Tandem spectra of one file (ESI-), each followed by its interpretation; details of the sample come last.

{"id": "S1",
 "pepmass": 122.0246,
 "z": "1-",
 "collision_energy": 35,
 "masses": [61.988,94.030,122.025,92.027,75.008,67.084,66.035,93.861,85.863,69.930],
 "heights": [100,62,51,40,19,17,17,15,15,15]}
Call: Neutral losses: CO to 94.030. No formula scored well. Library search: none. Eluted at 782 s.

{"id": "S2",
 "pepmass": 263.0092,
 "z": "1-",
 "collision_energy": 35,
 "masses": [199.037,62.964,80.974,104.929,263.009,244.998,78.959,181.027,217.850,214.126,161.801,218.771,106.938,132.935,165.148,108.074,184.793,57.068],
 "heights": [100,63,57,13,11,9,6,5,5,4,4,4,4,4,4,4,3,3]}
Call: Tentative composition C5H13O8P2-. Confidence 0.89. Eluted at 773 s.
Assigned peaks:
- 78.959 = O3P-
- 80.974 = H2O3P-
- 181.027 = C5H10O5P-
- 244.998 = C5H11O7P2-
- 263.009 = precursor

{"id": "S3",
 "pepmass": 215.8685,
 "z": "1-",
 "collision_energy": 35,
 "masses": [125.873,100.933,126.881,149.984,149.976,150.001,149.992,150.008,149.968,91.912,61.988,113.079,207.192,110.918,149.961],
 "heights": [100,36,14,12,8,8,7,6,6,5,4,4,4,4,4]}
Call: Reads as inorganic or metal-containing ion. Confidence 0.80. Eluted at 779 s.

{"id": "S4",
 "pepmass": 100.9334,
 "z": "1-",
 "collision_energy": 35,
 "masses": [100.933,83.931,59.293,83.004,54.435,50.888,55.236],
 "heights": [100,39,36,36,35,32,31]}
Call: Reads as inorganic or metal-containing ion. A better scan would help confirm this. Confidence 0.78. Eluted at 777 s.

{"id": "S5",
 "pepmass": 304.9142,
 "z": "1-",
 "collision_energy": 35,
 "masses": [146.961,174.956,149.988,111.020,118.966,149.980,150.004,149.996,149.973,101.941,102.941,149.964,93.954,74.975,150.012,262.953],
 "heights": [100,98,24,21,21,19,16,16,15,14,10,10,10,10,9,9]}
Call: Reads as inorganic or metal-containing ion. Confidence 0.80. Eluted at 777 s.

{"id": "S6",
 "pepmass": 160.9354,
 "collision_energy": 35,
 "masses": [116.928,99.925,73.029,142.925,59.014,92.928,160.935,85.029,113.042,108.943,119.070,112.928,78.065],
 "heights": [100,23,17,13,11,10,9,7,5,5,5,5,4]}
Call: Reads as inorganic or metal-containing ion. Confidence 0.80. The spectrum may be mixed. Eluted at 772 s.

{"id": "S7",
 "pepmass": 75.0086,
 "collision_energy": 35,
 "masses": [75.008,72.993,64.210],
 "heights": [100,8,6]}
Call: Composition C2H3O3-; not identified further. A better scan would help confirm this. Eluted at 783 s.

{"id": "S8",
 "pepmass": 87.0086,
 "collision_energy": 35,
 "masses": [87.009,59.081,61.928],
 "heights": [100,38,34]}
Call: Composition C3H3O3-; not identified further. Possibly formed in the source. Eluted at 778 s.

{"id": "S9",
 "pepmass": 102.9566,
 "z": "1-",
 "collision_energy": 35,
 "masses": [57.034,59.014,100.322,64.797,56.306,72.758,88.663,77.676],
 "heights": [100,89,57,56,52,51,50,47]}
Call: Reads as inorganic or metal-containing ion. A better scan would help confirm this. Confidence 0.78. Eluted at 773 s.

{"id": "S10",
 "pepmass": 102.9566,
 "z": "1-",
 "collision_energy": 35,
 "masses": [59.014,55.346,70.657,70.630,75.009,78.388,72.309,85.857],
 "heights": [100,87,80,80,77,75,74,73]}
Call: Reads as inorganic or metal-containing ion. A better scan would help confirm this. Confidence 0.78. Eluted at 783 s.

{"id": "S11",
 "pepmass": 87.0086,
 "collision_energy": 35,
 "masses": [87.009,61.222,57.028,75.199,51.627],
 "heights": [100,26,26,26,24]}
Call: Composition C3H3O3-; not identified further. Possibly formed in the source. Much of the strong signal is not assigned to this ion. Eluted at 773 s.

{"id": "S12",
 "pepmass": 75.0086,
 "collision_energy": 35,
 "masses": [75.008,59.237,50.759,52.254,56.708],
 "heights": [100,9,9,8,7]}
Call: Composition C2H3O3-; not identified further. A better scan would help confirm this. Eluted at 773 s.

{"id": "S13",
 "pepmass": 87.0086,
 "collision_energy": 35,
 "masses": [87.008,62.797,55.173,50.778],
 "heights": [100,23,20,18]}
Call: Composition C3H3O3-; not identified further. Possibly formed in the source. Eluted at 783 s.

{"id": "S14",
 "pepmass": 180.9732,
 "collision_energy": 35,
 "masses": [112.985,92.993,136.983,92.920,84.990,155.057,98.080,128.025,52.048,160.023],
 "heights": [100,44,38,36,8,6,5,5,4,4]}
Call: [M-H+HCOONa]- of C2HF3O2, probably Trifluoroacetic acid, O=C(O)C(F)(F)F. This ion alone may not settle the call. Confidence 0.73. The spectrum may be mixed. Eluted at 784 s.
Assigned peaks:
- 84.990 = CF3O-
- 112.985 = C2F3O2-
- 136.983 = C2HF3NaO2-

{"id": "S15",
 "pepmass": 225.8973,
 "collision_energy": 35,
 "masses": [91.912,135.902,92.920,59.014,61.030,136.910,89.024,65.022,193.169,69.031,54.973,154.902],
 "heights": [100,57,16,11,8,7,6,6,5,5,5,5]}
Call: Reads as inorganic or metal-containing ion. Confidence 0.80. Eluted at 771 s.

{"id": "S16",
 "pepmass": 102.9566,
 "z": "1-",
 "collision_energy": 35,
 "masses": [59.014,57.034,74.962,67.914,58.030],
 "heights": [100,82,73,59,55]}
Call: Reads as inorganic or metal-containing ion. A better scan would help confirm this. Confidence 0.76. Eluted at 778 s.

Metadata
Sample origin: Homo sapiens
Instrument: Thermo Fusion Tribrid Orbitrap
Material: colon biopsy
Clinical group: ulcerative colitis
Treatment: before FMT-AID
Sample: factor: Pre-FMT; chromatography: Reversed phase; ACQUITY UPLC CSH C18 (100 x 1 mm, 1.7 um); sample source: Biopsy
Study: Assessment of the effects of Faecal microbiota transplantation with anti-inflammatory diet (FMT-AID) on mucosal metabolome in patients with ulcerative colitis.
